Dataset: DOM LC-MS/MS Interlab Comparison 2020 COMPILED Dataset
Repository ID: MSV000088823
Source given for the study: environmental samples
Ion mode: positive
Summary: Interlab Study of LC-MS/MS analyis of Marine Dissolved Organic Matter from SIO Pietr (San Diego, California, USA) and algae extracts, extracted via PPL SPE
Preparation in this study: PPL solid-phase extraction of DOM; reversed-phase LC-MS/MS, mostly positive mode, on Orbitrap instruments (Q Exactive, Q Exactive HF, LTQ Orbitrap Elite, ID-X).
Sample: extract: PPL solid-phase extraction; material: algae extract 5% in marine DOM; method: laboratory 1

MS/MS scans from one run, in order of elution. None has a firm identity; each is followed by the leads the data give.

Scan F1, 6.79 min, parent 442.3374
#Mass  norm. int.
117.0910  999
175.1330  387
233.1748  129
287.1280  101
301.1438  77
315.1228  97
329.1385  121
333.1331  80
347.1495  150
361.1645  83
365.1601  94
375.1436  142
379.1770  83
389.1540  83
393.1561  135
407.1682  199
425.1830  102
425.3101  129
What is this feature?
Likely PPG (7), CC(O)COC(C)COC(C)COC(C)COC(C)COC(C)COC(C)CO or a close isomer (C21H44O8, [M+NH4]+). Likely class: Organooxygen compounds. (p = 0.78).
Peak formulas, by exact mass: 425.3101 C21H45O8+ (NH3 lost); 233.1748 C12H25O4+; 175.1330 C9H19O3+; 117.0910 C6H13O2+
Structure candidates for C21H44O8 [M+NH4]+, most likely first: PPG (7), CC(O)COC(C)COC(C)COC(C)COC(C)COC(C)COC(C)CO 0.16; not listed 0.84

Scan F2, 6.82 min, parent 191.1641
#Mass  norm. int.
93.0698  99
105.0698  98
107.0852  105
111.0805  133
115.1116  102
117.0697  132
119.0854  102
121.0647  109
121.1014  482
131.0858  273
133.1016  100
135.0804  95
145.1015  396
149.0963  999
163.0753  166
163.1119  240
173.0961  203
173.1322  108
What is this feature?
Best ion formula, uncertain: C10H23O3+.

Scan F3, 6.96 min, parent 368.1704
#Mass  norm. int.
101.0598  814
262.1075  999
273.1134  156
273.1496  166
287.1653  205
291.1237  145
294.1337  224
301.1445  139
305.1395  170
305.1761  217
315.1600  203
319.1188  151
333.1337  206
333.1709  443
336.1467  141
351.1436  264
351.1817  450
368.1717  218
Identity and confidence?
Best ion formula, uncertain: C18H26NO7+. (p = 0.62).
Peak formulas, by exact mass: 368.1717 C18H26NO7+ (precursor); 351.1436 C18H23O7+ (NH3 lost); 333.1337 C18H21O6+ (H2O + NH3 lost); 319.1188 C17H19O6+ (CH7NO lost); 305.1395 C17H21O5+ (CH5NO2 lost); 294.1337 C15H20NO5+ (C3H6O2 lost); 291.1237 C16H19O5+ (C2H7NO2 lost); 273.1496 C17H21O3+ (CH5NO4 lost); 273.1134 C16H17O4+ (C2H9NO3 lost); 262.1075 C14H16NO4+ (C4H10O3 lost); 101.0598 C5H9O2+

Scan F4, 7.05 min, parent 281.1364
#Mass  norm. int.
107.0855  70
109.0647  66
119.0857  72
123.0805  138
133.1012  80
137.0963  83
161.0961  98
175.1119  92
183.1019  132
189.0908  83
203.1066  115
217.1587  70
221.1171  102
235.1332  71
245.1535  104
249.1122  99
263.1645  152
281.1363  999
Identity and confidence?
The ion is C13H22NaO5+. Another ion of the same compound would help confirm this. (p = 0.98).
Peak formulas, by exact mass: 281.1363 C13H22NaO5+ (precursor); 221.1171 C13H17O3+ (H5NaO2 lost); 203.1066 C13H15O2+ (H7NaO3 lost); 189.0908 C12H13O2+ (CH9NaO3 lost); 183.1019 C10H15O3+ (C3H7NaO2 lost); 175.1119 C12H15O+ (CH7NaO4 lost); 161.0961 C11H13O+ (C2H9NaO4 lost); 137.0963 C9H13O+ (C4H9NaO4 lost); 133.1012 C10H13+ (C3H9NaO5 lost); 123.0805 C8H11O+ (C5H11NaO4 lost); 119.0857 C9H11+ (C4H11NaO5 lost); 109.0647 C7H9O+ (C6H13NaO4 lost); 107.0855 C8H11+ (C5H11NaO5 lost)

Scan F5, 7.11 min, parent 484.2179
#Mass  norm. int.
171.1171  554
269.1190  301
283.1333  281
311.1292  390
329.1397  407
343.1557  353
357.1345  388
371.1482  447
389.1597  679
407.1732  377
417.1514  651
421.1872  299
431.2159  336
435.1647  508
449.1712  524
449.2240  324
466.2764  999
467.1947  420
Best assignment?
The ion is C23H34NO10+.

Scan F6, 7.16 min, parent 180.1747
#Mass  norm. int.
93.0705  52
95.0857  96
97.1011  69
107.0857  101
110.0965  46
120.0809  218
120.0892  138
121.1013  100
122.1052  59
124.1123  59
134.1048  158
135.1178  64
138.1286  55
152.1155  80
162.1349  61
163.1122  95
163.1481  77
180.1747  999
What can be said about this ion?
The ion is C12H22N+. Possibly formed in the source.

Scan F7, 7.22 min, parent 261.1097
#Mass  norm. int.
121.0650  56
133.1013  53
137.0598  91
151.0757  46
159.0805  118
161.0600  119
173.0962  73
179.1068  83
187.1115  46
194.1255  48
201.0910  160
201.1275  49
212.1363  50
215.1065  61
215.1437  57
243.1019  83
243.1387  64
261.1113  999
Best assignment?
Ion C13H18NaO4+, likely [M+Na]+ of C13H18O4; structure open. A better scan would help confirm this. (p = 0.82).
Peak formulas, by exact mass: 261.1113 C13H18NaO4+ (precursor); 201.0910 C13H13O2+ (H5NaO2 lost); 187.1115 C13H15O+ (H3NaO3 lost); 179.1068 C11H15O2+ (C2H3NaO2 lost); 173.0962 C12H13O+ (CH5NaO3 lost); 161.0600 C10H9O2+ (C3H9NaO2 lost); 159.0805 C11H11O+ (C2H7NaO3 lost); 151.0757 C9H11O2+ (C4H7NaO2 lost); 137.0598 C8H9O2+ (C5H9NaO2 lost); 133.1013 C10H13+ (C3H5NaO4 lost); 121.0650 C8H9O+ (C5H9NaO3 lost)

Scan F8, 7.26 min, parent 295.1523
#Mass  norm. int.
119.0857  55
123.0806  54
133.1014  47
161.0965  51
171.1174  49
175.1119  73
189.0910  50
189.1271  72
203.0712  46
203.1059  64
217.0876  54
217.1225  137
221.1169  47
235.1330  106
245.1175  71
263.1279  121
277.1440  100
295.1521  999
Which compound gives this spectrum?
A weak lead: FA 13:2;O3 methyl ester, C14H24O5, [M+Na]+. Another ion of the same compound would help confirm this. (p = 0.51).
Peak formulas, by exact mass: 295.1521 C14H24NaO5+ (precursor); 235.1330 C14H19O3+ (H5NaO2 lost); 221.1169 C13H17O3+ (CH7NaO2 lost); 217.1225 C14H17O2+ (H7NaO3 lost); 203.1059 C13H15O2+ (CH9NaO3 lost); 189.1271 C13H17O+ (CH7NaO4 lost); 189.0910 C12H13O2+ (C2H11NaO3 lost); 175.1119 C12H15O+ (C2H9NaO4 lost); 171.1174 C13H15+ (CH9NaO5 lost); 161.0965 C11H13O+ (C3H11NaO4 lost); 133.1014 C10H13+ (C4H11NaO5 lost); 123.0806 C8H11O+ (C6H13NaO4 lost); 119.0857 C9H11+ (C5H13NaO5 lost)

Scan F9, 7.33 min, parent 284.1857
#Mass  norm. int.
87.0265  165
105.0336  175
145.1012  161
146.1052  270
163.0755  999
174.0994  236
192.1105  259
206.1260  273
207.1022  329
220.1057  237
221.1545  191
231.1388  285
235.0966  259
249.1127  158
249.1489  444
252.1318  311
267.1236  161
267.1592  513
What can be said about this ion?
The ion is C15H26NO4+. A better scan would help confirm this.

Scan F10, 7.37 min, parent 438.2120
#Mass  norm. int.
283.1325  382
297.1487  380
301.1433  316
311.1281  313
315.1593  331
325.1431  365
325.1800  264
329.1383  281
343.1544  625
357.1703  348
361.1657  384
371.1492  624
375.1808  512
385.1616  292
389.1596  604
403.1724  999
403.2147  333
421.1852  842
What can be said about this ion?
Ion C22H32NO8+, likely [M+NH4]+ of C22H28O8; structure open. Likely class: Prenol lipids. (p = 0.97).
Peak formulas, by exact mass: 421.1852 C22H29O8+ (NH3 lost); 389.1596 C21H25O7+ (CH7NO lost); 375.1808 C21H27O6+ (CH5NO2 lost); 371.1492 C21H23O6+ (CH9NO2 lost); 361.1657 C20H25O6+ (C2H7NO2 lost); 357.1703 C21H25O5+ (CH7NO3 lost); 343.1544 C20H23O5+ (C2H9NO3 lost); 329.1383 C19H21O5+ (C3H11NO3 lost); 325.1800 C21H25O3+ (CH7NO5 lost); 325.1431 C20H21O4+ (C2H11NO4 lost); 315.1593 C19H23O4+ (C3H9NO4 lost); 311.1281 C19H19O4+ (C3H13NO4 lost); 301.1433 C18H21O4+ (C4H11NO4 lost); 297.1487 C19H21O3+ (C3H11NO5 lost)

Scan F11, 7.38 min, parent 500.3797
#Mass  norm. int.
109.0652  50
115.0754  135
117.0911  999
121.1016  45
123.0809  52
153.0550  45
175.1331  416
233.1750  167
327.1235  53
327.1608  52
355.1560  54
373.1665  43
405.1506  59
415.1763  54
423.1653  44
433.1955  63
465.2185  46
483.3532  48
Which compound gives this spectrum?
Likely PPG (8), CC(O)COC(C)COC(C)COC(C)COC(C)COC(C)COC(C)COC(C)CO or a close isomer (C24H50O9, [M+NH4]+). Likely class: Organooxygen compounds. (p = 0.80).
Peak formulas, by exact mass: 483.3532 C24H51O9+ (NH3 lost); 233.1750 C12H25O4+; 175.1331 C9H19O3+; 153.0550 C8H9O3+; 123.0809 C8H11O+; 121.1016 C9H13+; 117.0911 C6H13O2+; 115.0754 C6H11O2+; 109.0652 C7H9O+
Structure candidates for C24H50O9 [M+NH4]+, most likely first: PPG (8), CC(O)COC(C)COC(C)COC(C)COC(C)COC(C)COC(C)COC(C)CO 0.21; not listed 0.79

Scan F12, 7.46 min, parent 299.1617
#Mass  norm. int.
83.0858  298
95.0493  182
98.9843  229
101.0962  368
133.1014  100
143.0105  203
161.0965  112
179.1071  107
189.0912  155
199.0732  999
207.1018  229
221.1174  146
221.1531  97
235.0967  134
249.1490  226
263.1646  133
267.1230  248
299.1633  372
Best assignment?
Likely Bis(2-butoxyethyl) hydrogen phosphate, CCCCOCCOP(=O)(O)OCCOCCCC or a close isomer (C12H27O6P, [M+H]+). Likely class: Organic phosphoric acids and derivatives. (p = 0.78).
Peak formulas, by exact mass: 299.1633 C12H28O6P+ (precursor); 199.0732 C6H16O5P+ (C6H12O lost); 179.1071 C11H15O2+ (CH13O4P lost); 161.0965 C11H13O+ (CH15O5P lost); 143.0105 C2H8O5P+ (C10H20O lost); 133.1014 C10H13+ (C2H15O6P lost); 101.0962 C6H13O+ (C6H15O5P lost); 98.9843 H4O4P+; 95.0493 C6H7O+; 83.0858 C6H11+
Structure candidates for C12H27O6P [M+H]+, most likely first: Bis(2-butoxyethyl) hydrogen phosphate, CCCCOCCOP(=O)(O)OCCOCCCC 0.27; not listed 0.73

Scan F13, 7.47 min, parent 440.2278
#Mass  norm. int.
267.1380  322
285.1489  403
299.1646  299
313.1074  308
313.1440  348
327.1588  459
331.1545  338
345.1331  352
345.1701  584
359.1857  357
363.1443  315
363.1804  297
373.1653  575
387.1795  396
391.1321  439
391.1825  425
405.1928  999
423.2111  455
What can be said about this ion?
Ion C22H34NO8+, likely [M+NH4]+ of C22H30O8; structure open. (p = 0.96).
Peak formulas, by exact mass: 387.1795 C22H27O6+ (2 H2O + NH3 lost); 373.1653 C21H25O6+ (CH9NO2 lost); 363.1804 C20H27O6+ (C2H7NO2 lost); 363.1443 C19H23O7+ (C3H11NO lost); 359.1857 C21H27O5+ (CH7NO3 lost); 345.1701 C20H25O5+ (C2H9NO3 lost); 345.1331 C19H21O6+ (C3H13NO2 lost); 331.1545 C19H23O5+ (C3H11NO3 lost); 327.1588 C20H23O4+ (C2H11NO4 lost); 313.1440 C19H21O4+ (C3H13NO4 lost); 299.1646 C19H23O3+ (C3H11NO5 lost)

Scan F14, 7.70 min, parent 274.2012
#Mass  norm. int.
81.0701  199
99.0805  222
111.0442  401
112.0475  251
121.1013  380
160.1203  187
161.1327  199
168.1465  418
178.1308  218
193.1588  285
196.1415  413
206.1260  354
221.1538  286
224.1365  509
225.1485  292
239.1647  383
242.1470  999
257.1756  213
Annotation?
Ion C14H28NO4+, likely [M+NH4]+ of C14H24O4; structure open. (p = 0.96).
Peak formulas, by exact mass: 257.1756 C14H25O4+ (NH3 lost); 239.1647 C14H23O3+ (H2O + NH3 lost); 225.1485 C13H21O3+ (CH7NO lost); 221.1538 C14H21O2+ (2 H2O + NH3 lost); 193.1588 C13H21O+ (CH7NO3 lost); 161.1327 C12H17+ (C2H11NO4 lost); 121.1013 C9H13+ (C5H15NO4 lost); 111.0442 C6H7O2+ (C8H21NO2 lost); 99.0805 C6H11O+ (C8H17NO3 lost); 81.0701 C6H9+ (C8H19NO4 lost)

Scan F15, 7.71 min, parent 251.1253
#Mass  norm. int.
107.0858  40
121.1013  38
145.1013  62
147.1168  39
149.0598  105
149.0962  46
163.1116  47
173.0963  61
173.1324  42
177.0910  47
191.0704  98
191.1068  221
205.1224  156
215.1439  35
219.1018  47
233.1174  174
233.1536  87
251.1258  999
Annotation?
Ion C12H20NaO4+, likely [M+Na]+ of C12H20O4; structure open. (p = 0.90).
Peak formulas, by exact mass: 251.1258 C12H20NaO4+ (precursor); 191.1068 C12H15O2+ (H5NaO2 lost); 177.0910 C11H13O2+ (CH7NaO2 lost); 173.0963 C12H13O+ (H7NaO3 lost); 163.1116 C11H15O+ (CH5NaO3 lost); 149.0962 C10H13O+ (C2H7NaO3 lost); 149.0598 C9H9O2+ (C3H11NaO2 lost); 147.1168 C11H15+ (CH5NaO4 lost); 145.1013 C11H13+ (CH7NaO4 lost); 121.1013 C9H13+ (C3H7NaO4 lost); 107.0858 C8H11+ (C4H9NaO4 lost)

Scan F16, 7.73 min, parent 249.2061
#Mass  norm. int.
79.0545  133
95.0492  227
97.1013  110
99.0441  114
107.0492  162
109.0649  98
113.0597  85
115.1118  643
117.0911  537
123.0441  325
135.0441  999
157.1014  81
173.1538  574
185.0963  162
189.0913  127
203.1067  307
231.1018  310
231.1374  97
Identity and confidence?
Ion C13H29O4+, likely [M+H]+ of C13H28O4; structure open.

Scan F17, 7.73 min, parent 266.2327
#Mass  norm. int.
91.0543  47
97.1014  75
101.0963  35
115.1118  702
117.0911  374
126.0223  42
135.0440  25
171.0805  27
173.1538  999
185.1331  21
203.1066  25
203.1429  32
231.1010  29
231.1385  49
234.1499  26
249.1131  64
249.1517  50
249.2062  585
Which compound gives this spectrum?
[M+NH4]+ of C13H28O4; best candidate, uncertain: Tri(propylene glycol) butyl ether, CCCCOCC(C)OCC(C)OCC(C)O. Likely class: Organooxygen compounds. (p = 0.69).
Peak formulas, by exact mass: 249.2062 C13H29O4+ (NH3 lost); 173.1538 C10H21O2+ (C3H11NO2 lost); 117.0911 C6H13O2+ (C7H19NO2 lost); 115.1118 C7H15O+ (C6H17NO3 lost); 97.1014 C7H13+ (C6H19NO4 lost); 91.0543 C7H7+ (C6H25NO4 lost)
Structure candidates for C13H28O4 [M+NH4]+, most likely first: Tri(propylene glycol) butyl ether, CCCCOCC(C)OCC(C)OCC(C)O 0.69; 3-[3-(3-butoxypropoxy)propoxy]propan-1-ol, CCCCOCCCOCCCOCCCO 0.08; not listed 0.23

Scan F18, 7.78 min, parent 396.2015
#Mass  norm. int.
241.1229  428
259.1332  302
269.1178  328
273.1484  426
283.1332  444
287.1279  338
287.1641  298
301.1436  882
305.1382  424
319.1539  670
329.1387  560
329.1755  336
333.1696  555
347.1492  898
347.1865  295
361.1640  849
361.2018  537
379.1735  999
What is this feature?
Ion C20H30NO7+, likely [M+NH4]+ of C20H26O7; structure open. (p = 0.95).
Peak formulas, by exact mass: 361.1640 C20H25O6+ (H2O + NH3 lost); 347.1492 C19H23O6+ (CH7NO lost); 333.1696 C19H25O5+ (CH5NO2 lost); 329.1387 C19H21O5+ (CH9NO2 lost); 319.1539 C18H23O5+ (C2H7NO2 lost); 305.1382 C17H21O5+ (C3H9NO2 lost); 301.1436 C18H21O4+ (C2H9NO3 lost); 287.1641 C18H23O3+ (C2H7NO4 lost); 287.1279 C17H19O4+ (C3H11NO3 lost); 283.1332 C18H19O3+ (C2H11NO4 lost); 273.1484 C17H21O3+ (C3H9NO4 lost); 269.1178 C17H17O3+ (C3H13NO4 lost); 259.1332 C16H19O3+ (C4H11NO4 lost)

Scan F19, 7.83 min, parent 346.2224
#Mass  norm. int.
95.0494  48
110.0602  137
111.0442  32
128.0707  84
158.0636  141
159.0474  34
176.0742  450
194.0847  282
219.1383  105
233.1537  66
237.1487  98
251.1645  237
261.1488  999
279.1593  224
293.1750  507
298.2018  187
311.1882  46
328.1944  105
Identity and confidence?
Ion C17H32NO6+, likely [M+NH4]+ of C17H28O6; structure open. A better scan would help confirm this. (p = 0.92).
Peak formulas, by exact mass: 298.2018 C16H28NO4+ (CH4O2 lost); 293.1750 C17H25O4+ (2 H2O + NH3 lost); 279.1593 C16H23O4+ (CH9NO2 lost); 261.1488 C16H21O3+ (CH11NO3 lost); 251.1645 C15H23O3+ (C2H9NO3 lost); 237.1487 C14H21O3+ (C3H11NO3 lost); 233.1537 C15H21O2+ (C2H11NO4 lost); 219.1383 C14H19O2+ (C3H13NO4 lost); 95.0494 C6H7O+

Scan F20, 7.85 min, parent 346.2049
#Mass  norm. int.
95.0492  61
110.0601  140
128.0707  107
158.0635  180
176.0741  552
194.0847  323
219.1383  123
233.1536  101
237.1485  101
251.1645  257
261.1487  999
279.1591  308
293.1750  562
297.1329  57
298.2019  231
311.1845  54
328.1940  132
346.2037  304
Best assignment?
Precursor loses H2O to 328.1940, CH4S to 298.2019. Formula candidates: C17H32NO4S+ (score 0.73, explains 65%). The first would be C17H31NO4S as [M+H]+. If C17H32NO4S+: peaks explained: 328.1940 C17H30NO3S+, 298.2019 C16H28NO4+, 251.1645 C15H23O3+, 237.1485 C14H21O3+, 233.1536 C15H21O2+, 219.1383 C14H19O2+, 194.0847 C7H16NO3S+, 176.0741 C7H14NO2S+, 158.0635 C7H12NOS+, 128.0707 C6H10NO2+, 110.0601 C6H8NO+, 95.0492 C6H7O+. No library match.

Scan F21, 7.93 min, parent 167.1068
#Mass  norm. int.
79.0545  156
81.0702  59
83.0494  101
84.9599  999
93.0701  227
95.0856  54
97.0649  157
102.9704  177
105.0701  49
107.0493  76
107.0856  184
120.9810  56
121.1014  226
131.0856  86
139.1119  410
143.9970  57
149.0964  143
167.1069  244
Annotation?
The ion is C10H15O2+. (p = 1.00).
Peak formulas, by exact mass: 167.1069 C10H15O2+ (precursor); 149.0964 C10H13O+ (H2O lost); 139.1119 C9H15O+ (CO lost); 131.0856 C10H11+ (2 H2O lost); 121.1014 C9H13+ (CH2O2 lost); 107.0856 C8H11+ (C2H4O2 lost); 107.0493 C7H7O+ (C3H8O lost); 105.0701 C8H9+ (C2H6O2 lost); 97.0649 C6H9O+ (C4H6O lost); 95.0856 C7H11+ (C3H4O2 lost); 93.0701 C7H9+ (C3H6O2 lost); 83.0494 C5H7O+ (C5H8O lost); 81.0702 C6H9+ (C4H6O2 lost); 79.0545 C6H7+ (C4H8O2 lost)

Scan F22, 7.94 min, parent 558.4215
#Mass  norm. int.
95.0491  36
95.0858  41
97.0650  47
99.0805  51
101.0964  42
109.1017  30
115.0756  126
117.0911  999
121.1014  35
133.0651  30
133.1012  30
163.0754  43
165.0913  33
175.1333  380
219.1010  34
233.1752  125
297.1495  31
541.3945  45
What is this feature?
[M+NH4]+ of C27H56O10; best candidate, uncertain: PPG (9), CC(O)COC(C)COC(C)COC(C)COC(C)COC(C)COC(C)COC(C)COC(C)CO. Likely class: Organooxygen compounds. (p = 0.64).
Peak formulas, by exact mass: 541.3945 C27H57O10+ (NH3 lost); 233.1752 C12H25O4+; 175.1333 C9H19O3+; 163.0754 C10H11O2+; 117.0911 C6H13O2+; 115.0756 C6H11O2+; 101.0964 C6H13O+; 99.0805 C6H11O+; 97.0650 C6H9O+; 95.0858 C7H11+
Structure candidates for C27H56O10 [M+NH4]+, most likely first: PPG (9), CC(O)COC(C)COC(C)COC(C)COC(C)COC(C)COC(C)COC(C)COC(C)CO 0.64; not listed 0.36

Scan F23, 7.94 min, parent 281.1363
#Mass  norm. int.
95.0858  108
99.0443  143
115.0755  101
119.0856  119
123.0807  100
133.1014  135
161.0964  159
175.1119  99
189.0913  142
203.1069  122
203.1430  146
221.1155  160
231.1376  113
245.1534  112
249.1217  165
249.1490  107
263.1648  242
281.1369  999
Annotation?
Ion C13H22NaO5+, likely [M+Na]+ of C13H22O5; structure open. Another ion of the same compound would help confirm this. (p = 0.92).
Peak formulas, by exact mass: 281.1369 C13H22NaO5+ (precursor); 221.1155 C11H18NaO3+ (C2H4O2 lost); 203.1069 C13H15O2+ (H7NaO3 lost); 189.0913 C12H13O2+ (CH9NaO3 lost); 175.1119 C12H15O+ (CH7NaO4 lost); 161.0964 C11H13O+ (C2H9NaO4 lost); 133.1014 C10H13+ (C3H9NaO5 lost); 123.0807 C8H11O+ (C5H11NaO4 lost); 119.0856 C9H11+ (C4H11NaO5 lost); 115.0755 C6H11O2+ (C7H11NaO3 lost); 99.0443 C5H7O2+ (C8H15NaO3 lost); 95.0858 C7H11+ (C6H11NaO5 lost)

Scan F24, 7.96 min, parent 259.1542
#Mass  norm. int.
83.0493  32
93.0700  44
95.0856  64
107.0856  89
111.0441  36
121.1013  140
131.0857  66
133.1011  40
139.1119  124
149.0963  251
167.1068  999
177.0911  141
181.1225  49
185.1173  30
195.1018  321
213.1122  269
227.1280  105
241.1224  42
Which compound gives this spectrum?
Tentatively dimethyl 4-oxoundecanedioate, COC(=O)CCCCCCC(=O)CCC(=O)OC or a related isomer (C13H22O5, [M+H]+). (p = 0.51).
Peak formulas, by exact mass: 227.1280 C12H19O4+ (CH4O lost); 213.1122 C11H17O4+ (C2H6O lost); 195.1018 C11H15O3+ (C2H8O2 lost); 181.1225 C11H17O2+ (C2H6O3 lost); 177.0911 C11H13O2+ (C2H10O3 lost); 167.1068 C10H15O2+ (C3H8O3 lost); 149.0963 C10H13O+ (C3H10O4 lost); 139.1119 C9H15O+ (C4H8O4 lost); 133.1011 C10H13+ (C3H10O5 lost); 131.0857 C10H11+ (C3H12O5 lost); 121.1013 C9H13+ (C4H10O5 lost); 107.0856 C8H11+ (C5H12O5 lost); 95.0856 C7H11+ (C6H12O5 lost); 93.0700 C7H9+ (C6H14O5 lost)
Structure candidates for C13H22O5 [M+H]+, most likely first: dimethyl 4-oxoundecanedioate, COC(=O)CCCCCCC(=O)CCC(=O)OC 0.14; not listed 0.86

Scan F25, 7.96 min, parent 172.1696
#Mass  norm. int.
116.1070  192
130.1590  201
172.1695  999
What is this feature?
Ion C10H22NO+, likely [M+H]+ of C10H21NO; structure open. Likely class: Carboxylic acids and derivatives. (p = 0.99).
Peak formulas, by exact mass: 172.1695 C10H22NO+ (precursor); 130.1590 C8H20N+ (C2H2O lost); 116.1070 C6H14NO+ (C4H8 lost)
Structure candidates for C10H21NO [M+H]+, most likely first: N,N-Dibutylacetamide, CCCCN(CCCC)C(C)=O 0.39; not listed 0.61
